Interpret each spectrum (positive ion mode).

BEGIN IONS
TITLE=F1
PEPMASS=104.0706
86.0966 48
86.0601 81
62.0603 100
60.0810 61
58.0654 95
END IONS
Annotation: C4H10NO2+; most likely C4H9NO2 as [M+H]+. No structure assigned. Estimated probability 0.82. The spectrum may be mixed. Retention 19.8 min. Energy setting: 53.
Ranked candidates for C4H9NO2 [M+H]+: N-(2-Hydroxyethyl)acetamide, CC(=O)NCCO (26%); 1-hydroxy-1-(methylamino)propan-2-one, CNC(O)C(C)=O (4%); other (70%)
Peak formulas, by exact mass: 58.0654 C3H8N+ (CH2O2 lost); 60.0810 C3H10N+ (CO2 lost); 62.0603 C2H8NO+ (C2H2O lost); 86.0601 C4H8NO+ (H2O lost)

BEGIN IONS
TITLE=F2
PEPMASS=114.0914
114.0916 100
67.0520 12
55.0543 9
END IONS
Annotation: Tentative composition C6H12NO+. This scan alone may not settle the call. Retention 20.3 min. Energy setting: 53.

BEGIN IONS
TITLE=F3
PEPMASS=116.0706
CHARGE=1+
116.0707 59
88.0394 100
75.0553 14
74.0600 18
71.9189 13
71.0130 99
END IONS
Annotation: C5H10NO2+; most likely C5H9NO2 as [M+H]+. No structure assigned. Estimated probability 0.89. Retention 20.4 min. Energy setting: 53.
Ranked candidates for C5H9NO2 [M+H]+: 3-ethoxyprop-2-enamide, CCOC=CC(N)=O (11%); other (89%)
Peak formulas, by exact mass: 71.0130 C3H3O2+ (C2H7N lost); 74.0600 C3H8NO+ (C2H2O lost); 88.0394 C3H6NO2+ (C2H4 lost); 116.0707 C5H10NO2+ (precursor)

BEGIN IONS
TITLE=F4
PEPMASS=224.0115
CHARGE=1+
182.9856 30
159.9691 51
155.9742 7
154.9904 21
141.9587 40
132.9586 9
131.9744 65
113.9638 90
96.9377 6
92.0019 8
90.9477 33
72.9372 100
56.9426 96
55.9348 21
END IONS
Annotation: Reads as inorganic or metal-containing ion. Estimated probability 0.80. The spectrum may be mixed. Retention 20.2 min. Energy setting: 53.

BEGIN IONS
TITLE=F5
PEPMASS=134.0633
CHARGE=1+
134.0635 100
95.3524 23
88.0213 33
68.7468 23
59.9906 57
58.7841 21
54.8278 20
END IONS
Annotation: C5H12NOS+; most likely C5H11NOS as [M+H]+. No structure assigned. Estimated probability 0.83. Retention 20.3 min. Energy setting: 53.
Peak formulas, by exact mass: 59.9906 CH2NS+ (C4H10O lost); 88.0213 C3H6NS+ (C2H6O lost); 134.0635 C5H12NOS+ (precursor)

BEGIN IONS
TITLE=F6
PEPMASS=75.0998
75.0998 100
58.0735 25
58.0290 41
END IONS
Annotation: The ion is C4H12N+. The selected precursor is its M+1 isotope peak. Retention 19.4 min. Energy setting: 53.

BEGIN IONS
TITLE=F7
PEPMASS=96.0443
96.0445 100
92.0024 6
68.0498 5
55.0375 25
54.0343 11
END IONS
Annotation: The ion is C5H6NO+. The spectrum may be mixed. Retention 20.4 min. Energy setting: 53.

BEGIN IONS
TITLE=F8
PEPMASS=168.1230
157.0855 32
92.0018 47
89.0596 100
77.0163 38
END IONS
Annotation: The ion is C6H18NO4+. This scan alone may not settle the call. Some main peaks are unassigned, so the spectrum may be mixed. Retention 19.2 min. Energy setting: 53.

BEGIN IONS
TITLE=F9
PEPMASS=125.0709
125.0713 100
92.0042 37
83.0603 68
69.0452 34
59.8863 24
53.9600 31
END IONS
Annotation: Tentative composition C6H9N2O+. Estimated probability 0.85. Retention 20.5 min. Energy setting: 53.
Peak formulas, by exact mass: 69.0452 C3H5N2+ (C3H4O lost); 83.0603 C4H7N2+ (C2H2O lost); 125.0713 C6H9N2O+ (precursor)

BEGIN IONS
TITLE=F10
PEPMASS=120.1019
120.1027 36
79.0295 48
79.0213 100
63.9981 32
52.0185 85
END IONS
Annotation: Tentative composition C5H14NO2+. The call may need more than this one scan. Some main peaks are unassigned, so the spectrum may be mixed. Retention 19.5 min. Energy setting: 53.

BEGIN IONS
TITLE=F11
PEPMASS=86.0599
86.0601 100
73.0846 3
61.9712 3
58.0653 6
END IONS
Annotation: Tentative composition C4H8NO+. Retention 20.1 min. Energy setting: 53.

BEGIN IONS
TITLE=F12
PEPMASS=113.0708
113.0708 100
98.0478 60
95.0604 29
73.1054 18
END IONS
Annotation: C5H9N2O+; most likely C5H8N2O as [M+H]+. No structure assigned. Estimated probability 0.78. Retention 19.4 min. Energy setting: 53.
Peak formulas, by exact mass: 95.0604 C5H7N2+ (H2O lost); 113.0708 C5H9N2O+ (precursor)

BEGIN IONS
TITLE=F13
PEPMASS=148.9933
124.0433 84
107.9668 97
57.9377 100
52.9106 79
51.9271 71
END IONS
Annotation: Reads as inorganic or metal-containing ion. Estimated probability 0.65. Retention 20.4 min. Energy setting: 53.

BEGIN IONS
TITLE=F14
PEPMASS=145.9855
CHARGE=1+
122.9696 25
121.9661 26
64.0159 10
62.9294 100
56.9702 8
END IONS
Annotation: Reads as inorganic or metal-containing ion. Estimated probability 0.80. Retention 19.8 min. Energy setting: 53.

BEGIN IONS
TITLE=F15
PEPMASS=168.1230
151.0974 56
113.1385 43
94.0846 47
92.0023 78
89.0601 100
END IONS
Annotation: The ion is C6H18NO4+. Some main peaks are unassigned, so the spectrum may be mixed. Retention 20.5 min. Energy setting: 53.

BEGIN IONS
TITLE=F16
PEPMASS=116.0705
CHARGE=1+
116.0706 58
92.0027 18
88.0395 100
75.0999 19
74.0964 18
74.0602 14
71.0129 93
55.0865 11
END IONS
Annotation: C5H10NO2+; most likely C5H9NO2 as [M+H]+. No structure assigned. Estimated probability 0.89. Retention 20.1 min. Energy setting: 53.
Ranked candidates for C5H9NO2 [M+H]+: 3-ethoxyprop-2-enamide, CCOC=CC(N)=O (11%); other (89%)
Peak formulas, by exact mass: 71.0129 C3H3O2+ (C2H7N lost); 74.0602 C3H8NO+ (C2H2O lost); 88.0395 C3H6NO2+ (C2H4 lost); 116.0706 C5H10NO2+ (precursor)

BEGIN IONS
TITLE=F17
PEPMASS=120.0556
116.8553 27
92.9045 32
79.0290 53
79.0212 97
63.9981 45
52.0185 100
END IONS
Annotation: The ion is C6H6N3+. This ion alone may not settle the call. Some main peaks are unassigned, so the spectrum may be mixed. Retention 20.2 min. Energy setting: 53.

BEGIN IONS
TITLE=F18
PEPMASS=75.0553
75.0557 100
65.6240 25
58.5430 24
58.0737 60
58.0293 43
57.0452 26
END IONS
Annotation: C2H7N2O+; most likely C2H6N2O as [M+H]+. No structure assigned. The spectrum may be mixed. Retention 19.4 min. Energy setting: 53.

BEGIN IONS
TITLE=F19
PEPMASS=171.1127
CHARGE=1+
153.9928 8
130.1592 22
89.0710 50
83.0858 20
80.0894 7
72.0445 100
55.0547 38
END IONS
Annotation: C8H15N2O2+; most likely C8H14N2O2 as [M+H]+. No structure assigned. Estimated probability 0.78. The spectrum may be mixed. Retention 19.5 min. Energy setting: 53.
Ranked candidates for C8H14N2O2 [M+H]+: 2-methyl-5-propan-2-yl-2,5-dihydropyrazine-3,6-diol, CC1N=C(O)C(C(C)C)N=C1O (10%); other (90%)
Peak formulas, by exact mass: 55.0547 C4H7+; 72.0445 C3H6NO+ (C5H9NO lost); 83.0858 C6H11+ (C2H4N2O2 lost); 89.0710 C3H9N2O+ (C5H6O lost)

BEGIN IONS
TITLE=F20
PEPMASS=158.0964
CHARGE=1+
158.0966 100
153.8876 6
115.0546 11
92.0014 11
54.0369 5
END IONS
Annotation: The ion is C11H12N+. This scan alone may not settle the call. The spectrum may be mixed. Retention 19.8 min. Energy setting: 53.

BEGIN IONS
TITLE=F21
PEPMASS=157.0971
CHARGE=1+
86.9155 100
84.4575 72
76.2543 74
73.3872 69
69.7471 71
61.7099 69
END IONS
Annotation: The ion is C7H13N2O2+. This ion alone may not settle the call. Some main peaks are unassigned, so the spectrum may be mixed. Retention 19.5 min. Energy setting: 53.

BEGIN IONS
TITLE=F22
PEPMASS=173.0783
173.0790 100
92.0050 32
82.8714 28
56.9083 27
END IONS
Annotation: Tentative composition C6H14NaO4+. This ion alone may not settle the call. Retention 20.4 min. Energy setting: 53.

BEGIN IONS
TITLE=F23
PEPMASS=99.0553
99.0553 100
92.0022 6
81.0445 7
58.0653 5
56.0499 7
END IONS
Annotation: C4H7N2O+; most likely C4H6N2O as [M+H]+. No structure assigned. Estimated probability 0.74. Retention 20.5 min. Energy setting: 53.
Peak formulas, by exact mass: 56.0499 C3H6N+ (HNCO lost); 81.0445 C4H5N2+ (H2O lost); 99.0553 C4H7N2O+ (precursor)

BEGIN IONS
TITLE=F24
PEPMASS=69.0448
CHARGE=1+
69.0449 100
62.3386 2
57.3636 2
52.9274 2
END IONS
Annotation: Tentative composition C3H5N2+. Possibly formed in the source. Retention 20.2 min. Energy setting: 53.

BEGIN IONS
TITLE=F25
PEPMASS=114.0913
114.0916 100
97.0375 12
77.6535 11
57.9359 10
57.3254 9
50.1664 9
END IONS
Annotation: Tentative composition C6H12NO+. This scan alone may not settle the call. Retention 19.5 min. Energy setting: 53.

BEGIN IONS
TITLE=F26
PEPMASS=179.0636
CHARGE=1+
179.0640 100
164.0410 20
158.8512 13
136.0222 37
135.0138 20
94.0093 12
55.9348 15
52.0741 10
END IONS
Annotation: C9H11N2S+; most likely C9H10N2S as [M+H]+. No structure assigned. Estimated probability 0.81. Retention 20.1 min. Energy setting: 53.
Ranked candidates: N,N-dimethyl-1,3-benzothiazol-2-amine, CN(C)c1nc2ccccc2s1 as [M+H]+ (9%); N,N-dimethyl-1,3-benzothiazol-1-ium-1-amine, CN(C)[s+]1cnc2ccccc21 as [M]+ (5%); other (86%)
Peak formulas, by exact mass: 135.0138 C7H5NS+•; 136.0222 C7H6NS+ (C2H5N lost); 164.0410 C8H8N2S+•; 179.0640 C9H11N2S+ (precursor)

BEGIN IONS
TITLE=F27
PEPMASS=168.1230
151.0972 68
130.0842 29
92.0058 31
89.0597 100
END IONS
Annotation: Tentatively Triethylene glycol, OCCOCCOCCO or a related isomer (C6H14O4, [M+NH4]+). Likely class: Organooxygen compounds. Estimated probability 0.52. Retention 19.7 min. Energy setting: 53.
Ranked candidates for C6H14O4 [M+NH4]+: Triethylene glycol, OCCOCCOCCO (43%); other (57%)
Peak formulas, by exact mass: 89.0597 C4H9O2+ (C2H9NO2 lost); 151.0972 C6H15O4+ (NH3 lost)

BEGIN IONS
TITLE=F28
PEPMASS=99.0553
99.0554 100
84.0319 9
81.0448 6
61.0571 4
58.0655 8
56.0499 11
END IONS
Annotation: C4H7N2O+; most likely C4H6N2O as [M+H]+. No structure assigned. Estimated probability 0.73. Retention 19.7 min. Energy setting: 53.
Peak formulas, by exact mass: 56.0499 C3H6N+ (HNCO lost); 81.0448 C4H5N2+ (H2O lost); 99.0554 C4H7N2O+ (precursor)

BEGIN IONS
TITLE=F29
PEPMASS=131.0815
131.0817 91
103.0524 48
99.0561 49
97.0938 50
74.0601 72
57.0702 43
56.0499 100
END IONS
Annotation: C5H11N2O2+; most likely C5H10N2O2 as [M+H]+. No structure assigned. Estimated probability 0.80. The spectrum may be mixed. Retention 19.8 min. Energy setting: 53.
Ranked candidates for C5H10N2O2 [M+H]+: (propan-2-ylideneamino) N-methylcarbamate, CNC(=O)ON=C(C)C (39%); other (61%)
Peak formulas, by exact mass: 56.0499 C3H6N+ (C2H5NO2 lost); 57.0702 C4H9+ (CH2N2O2 lost); 74.0601 C3H8NO+ (C2H3NO lost); 99.0561 C4H7N2O+ (CH4O lost); 131.0817 C5H11N2O2+ (precursor)

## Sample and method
Mass spectrometer: Thermo Q Exactive Orbitrap
Run type: blank
Study: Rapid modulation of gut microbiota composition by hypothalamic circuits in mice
